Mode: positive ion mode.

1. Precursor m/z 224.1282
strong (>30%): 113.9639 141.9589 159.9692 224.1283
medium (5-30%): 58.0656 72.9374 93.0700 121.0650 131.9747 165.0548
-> The ion is C12H18NO3+. A better scan would help confirm this. Much of the strong signal is not assigned to this ion. Retention time: 211 s.

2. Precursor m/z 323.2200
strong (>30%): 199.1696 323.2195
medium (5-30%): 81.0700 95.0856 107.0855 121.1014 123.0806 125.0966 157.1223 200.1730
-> Low-mass fragments fit 157.1223 C9H17O2+, 125.0966 C8H13O+, 123.0806 C8H11O+, 121.1014 C9H13+, 107.0855 C8H11+, 95.0856 C7H11+, 81.0700 C6H9+. Retention time: 248 s.

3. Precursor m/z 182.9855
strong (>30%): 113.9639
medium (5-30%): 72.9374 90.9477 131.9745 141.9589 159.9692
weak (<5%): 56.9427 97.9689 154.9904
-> Reads as inorganic or metal-containing ion. Retention time: 256 s.

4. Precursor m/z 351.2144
strong (>30%): 182.1179 307.2021 351.2145 [precursor]
medium (5-30%): 95.0493 [C6H7O+] 95.0856 [C7H11+] 99.0442 [C5H7O2+] 107.0857 [C8H11+] 121.1015 [C9H13+] 123.0807 [C8H11O+] 145.1014 [C11H13+]
-> C18H32NaO5+; most likely C18H32O5 as [M+Na]+. No structure assigned. A better scan would help confirm this. Retention time: 220 s.

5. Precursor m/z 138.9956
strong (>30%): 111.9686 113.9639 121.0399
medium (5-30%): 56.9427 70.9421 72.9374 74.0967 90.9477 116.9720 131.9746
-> Reads as inorganic or metal-containing ion. Retention time: 257 s.

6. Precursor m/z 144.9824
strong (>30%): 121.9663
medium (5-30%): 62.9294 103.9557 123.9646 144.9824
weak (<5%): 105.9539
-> Reads as inorganic or metal-containing ion. Retention time: 241 s.

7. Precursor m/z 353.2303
strong (>30%): 353.2300 [precursor]
medium (5-30%): 81.0700 [C6H9+] 95.0856 [C7H11+] 109.1014 [C8H13+] 121.1013 [C9H13+]
weak (<5%): 67.0546 [C5H7+] 93.0699 [C7H9+] 133.1015 [C10H13+] 147.1171 [C11H15+] 159.1170 [C12H15+]
-> Ion formula probably C18H34NaO5+. A better scan would help confirm this. Retention time: 248 s.

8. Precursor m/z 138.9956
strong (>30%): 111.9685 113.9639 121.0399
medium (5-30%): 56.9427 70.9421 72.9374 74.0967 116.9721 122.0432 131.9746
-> Reads as inorganic or metal-containing ion. Retention time: 235 s.

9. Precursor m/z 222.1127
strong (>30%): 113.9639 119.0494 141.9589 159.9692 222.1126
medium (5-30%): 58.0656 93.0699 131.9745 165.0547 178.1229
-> Ion formula probably C12H16NO3+. Much of the strong signal is not assigned to this ion. Retention time: 253 s.

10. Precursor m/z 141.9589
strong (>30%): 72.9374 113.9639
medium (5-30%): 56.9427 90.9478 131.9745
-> Reads as inorganic or metal-containing ion. Retention time: 214 s.

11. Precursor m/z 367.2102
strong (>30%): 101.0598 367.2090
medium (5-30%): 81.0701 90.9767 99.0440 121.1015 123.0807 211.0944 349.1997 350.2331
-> Neutral losses: H2O to 349.1997. Low-mass fragments fit 123.0807 C8H11O+, 121.1015 C9H13+, 101.0598 C5H9O2+, 99.0440 C5H7O2+, 81.0701 C6H9+. Retention time: 225 s.

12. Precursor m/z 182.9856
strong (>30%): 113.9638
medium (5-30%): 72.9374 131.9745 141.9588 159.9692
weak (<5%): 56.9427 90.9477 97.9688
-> Reads as inorganic or metal-containing ion. Retention time: 234 s.

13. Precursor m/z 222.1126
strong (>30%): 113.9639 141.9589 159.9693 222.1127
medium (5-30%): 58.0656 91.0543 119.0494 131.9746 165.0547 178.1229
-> Ion formula probably C12H16NO3+. Much of the strong signal is not assigned to this ion. Retention time: 264 s.

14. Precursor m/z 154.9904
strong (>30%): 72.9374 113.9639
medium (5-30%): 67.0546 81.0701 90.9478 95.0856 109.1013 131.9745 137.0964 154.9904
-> Likely iron adduct ion: FeC4H7N2O+. Retention time: 248 s.

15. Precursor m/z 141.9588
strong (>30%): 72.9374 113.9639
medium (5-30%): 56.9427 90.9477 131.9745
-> Reads as inorganic or metal-containing ion. Retention time: 199 s.

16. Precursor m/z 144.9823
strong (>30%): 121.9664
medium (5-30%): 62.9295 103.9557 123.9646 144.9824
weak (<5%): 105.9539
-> Reads as inorganic or metal-containing ion. Retention time: 207 s.

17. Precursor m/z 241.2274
strong (>30%): 73.0399 [C2H5N2O+] 241.2275 [precursor]
medium (5-30%): 55.0547 [C4H7+] 61.0401 69.0702 [C5H9+] 83.0857 [C6H11+] 97.1013 [C7H13+] 131.9745 159.9692 198.2220 [C13H28N+ loss of HNCO]
-> Ion formula probably C14H29N2O+. Retention time: 260 s.

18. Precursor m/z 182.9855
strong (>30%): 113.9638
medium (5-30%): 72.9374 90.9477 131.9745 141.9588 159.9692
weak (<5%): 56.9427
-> Reads as inorganic or metal-containing ion. Retention time: 212 s.

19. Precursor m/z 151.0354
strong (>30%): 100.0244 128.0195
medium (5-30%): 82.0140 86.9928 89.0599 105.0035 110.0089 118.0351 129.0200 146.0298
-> Likely magnesium adduct ion: MgC5H7N2O2+. Retention time: 243 s.

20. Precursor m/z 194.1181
strong (>30%): 135.0444 [C8H7O2+ loss of C3H9N] 194.1181 [precursor]
medium (5-30%): 58.0656 [C3H8N+] 89.0598 109.9588 113.9639 130.0172 131.9745 135.1171 [C10H15+ loss of CHNO2] 153.9486
-> Ion formula probably C11H16NO2+. Retention time: 263 s.
Structure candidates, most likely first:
  (4-carboxyphenyl)methyl-trimethylazanium, C[N+](C)(C)Cc1ccc(C(=O)O)cc1 as [M]+ (0.25)
  1,3-Benzodioxolylbutanamine, CCC(N)Cc1ccc2c(c1)OCO2 as [M+H]+ (0.08)
  not listed (0.67)

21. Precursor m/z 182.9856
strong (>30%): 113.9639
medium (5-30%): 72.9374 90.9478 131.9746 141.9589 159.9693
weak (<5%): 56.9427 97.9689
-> Reads as inorganic or metal-containing ion. Retention time: 223 s.

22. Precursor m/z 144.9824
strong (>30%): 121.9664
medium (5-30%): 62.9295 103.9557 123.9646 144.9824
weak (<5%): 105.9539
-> Reads as inorganic or metal-containing ion. Retention time: 252 s.

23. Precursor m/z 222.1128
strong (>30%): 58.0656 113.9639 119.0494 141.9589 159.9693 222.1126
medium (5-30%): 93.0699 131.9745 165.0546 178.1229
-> Ion formula probably C12H16NO3+. Much of the strong signal is not assigned to this ion. Retention time: 215 s.

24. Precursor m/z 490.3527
strong (>30%): 255.2110 [C19H27+] 273.2215 [C19H29O+] 383.2953 [C26H39O2+] 430.3316 [C27H44NO3+ loss of C2H4O2] 431.3343 490.3531 [precursor]
medium (5-30%): 70.0654 [C4H8N+] 121.0649 [C8H9O+] 165.0912 [C10H13O2+] 412.3216 [C27H42NO2+ loss of C2H6O3]
-> C29H48NO5+; most likely C29H47NO5 as [M+H]+. No structure assigned. Retention time: 249 s.
Structure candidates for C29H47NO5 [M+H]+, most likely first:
  CC(=O)OC1CC(CO)CNC12OC1CC3C4CCC5CC(O)CCC5(C)C4CCC3(C)C1C2C (in silico) (0.15)
  CC(=O)OC1CCC2(C)C(CCC3C2CCC2(C)C3CC3OC4(NCC(CO)CC4O)C(C)C32)C1 (in silico) (0.03)
  not listed (0.82)

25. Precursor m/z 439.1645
strong (>30%): 207.0920 [C14H11N2+]
medium (5-30%): 59.0496 [C3H7O+] 169.0528 [C8H10ClN2+] 180.0811 [C13H10N+] 192.0810 [C14H10N+] 208.0954 235.0979 [C14H11N4+] 339.1609 [C22H19N4+] 375.1371 403.1436 [C22H20ClN6+ loss of 2 H2O]
-> [M+H]+ of C22H23ClN6O2; a weak lead is CC(O)CCc1nc(Cl)c(CO)n1Cc1ccc(-c2ccccc2-c2nn[nH]n2)cc1 or something close to it. Retention time: 227 s.
Structure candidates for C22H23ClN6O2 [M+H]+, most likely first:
  CC(O)CCc1nc(Cl)c(CO)n1Cc1ccc(-c2ccccc2-c2nn[nH]n2)cc1 (0.41)
  CCCC(O)c1nc(Cl)c(CO)n1Cc1ccc(-c2ccccc2-c2nn[nH]n2)cc1 (0.06)
  not listed (0.53)

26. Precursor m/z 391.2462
strong (>30%): 149.0235 [C8H5O3+] 391.2457 [precursor]
medium (5-30%): 57.0704 [C4H9+] 71.0858 [C5H11+] 150.0270 167.0341 [C8H7O4+] 331.2246 [C19H32NaO3+ loss of C2H4O2]
weak (<5%): 95.0856 96.0445
-> C21H36NaO5+; most likely C21H36O5 as [M+Na]+. No structure assigned. A better scan would help confirm this. Retention time: 251 s.
Structure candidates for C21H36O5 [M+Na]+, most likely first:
  1,2r-diacetoxy-4r-hydroxy-n-heptadeca-16-yne, C#CCCCCCCCCCCCC(O)CC(COC(C)=O)OC(C)=O (0.08)
  [(2R,4R)-2-acetyloxy-1-hydroxyheptadec-16-yn-4-yl] acetate, C#CCCCCCCCCCCCC(CC(CO)OC(C)=O)OC(C)=O (0.08)
  1,4r-diacetoxy-2r-hydroxy-n-heptadec-16-yne, C#CCCCCCCCCCCCC(CC(O)COC(C)=O)OC(C)=O (0.03)
  not listed (0.81)

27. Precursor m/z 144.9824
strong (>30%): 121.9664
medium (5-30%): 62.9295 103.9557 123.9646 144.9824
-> Reads as inorganic or metal-containing ion. Retention time: 219 s.

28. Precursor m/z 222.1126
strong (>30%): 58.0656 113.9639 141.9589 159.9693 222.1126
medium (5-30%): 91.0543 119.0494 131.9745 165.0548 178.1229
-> Ion formula probably C12H16NO3+. Much of the strong signal is not assigned to this ion. Retention time: 242 s.

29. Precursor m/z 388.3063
strong (>30%): 81.0337 [C5H5O+] 193.1229 [C12H17O2+] 317.2477 [C21H33O2+ loss of H9NO3]
medium (5-30%): 67.0546 [C5H7+] 83.0857 [C6H11+] 95.0492 [C6H7O+] 99.0806 [C6H11O+] 203.1434 [C14H19O+] 211.1331 [C12H19O3+] 318.2505
-> C21H42NO5+; most likely C21H38O5 as [M+NH4]+. No structure assigned. Likely class: Fatty Acyls. Retention time: 257 s.

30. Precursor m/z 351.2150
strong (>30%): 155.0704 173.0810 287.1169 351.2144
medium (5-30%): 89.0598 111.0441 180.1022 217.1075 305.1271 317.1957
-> Low-mass fragments fit 173.0810 C8H13O4+, 155.0704 C8H11O3+, 111.0441 C6H7O2+, 89.0598 C4H9O2+. Retention time: 237 s.

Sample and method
Organism: Homo sapiens
Instrument: Q Exactive
Study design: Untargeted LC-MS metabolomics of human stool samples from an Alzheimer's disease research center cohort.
Material: stool
Title: U19 Stanford ADRC Samples
Repository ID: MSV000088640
